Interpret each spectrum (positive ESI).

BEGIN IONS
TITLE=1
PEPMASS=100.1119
42.0840 5
55.0543 17 C4H7+ (C2H7N lost)
85.3494 5
100.1119 100 C6H14N+ (precursor)
END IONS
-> Composition C6H14N+; not identified further. This scan alone may not settle the call. Confidence 0.98. RT = 17.2 min Collision energy 50.

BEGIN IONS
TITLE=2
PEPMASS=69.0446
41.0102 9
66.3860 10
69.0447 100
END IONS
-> Composition C3H5N2+; not identified further. Possibly formed in the source. RT = 17.2 min Collision energy 50.

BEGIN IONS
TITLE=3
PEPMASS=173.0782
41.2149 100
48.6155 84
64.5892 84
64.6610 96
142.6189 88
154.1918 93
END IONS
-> Composition C6H14NaO4+; not identified further. Another ion of the same compound would help confirm this. Some main peaks are unassigned, so the spectrum may be mixed. RT = 17.2 min Collision energy 50.

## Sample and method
Instrument: Thermo Orbitrap Exploris 240
Run type: blank
Dataset: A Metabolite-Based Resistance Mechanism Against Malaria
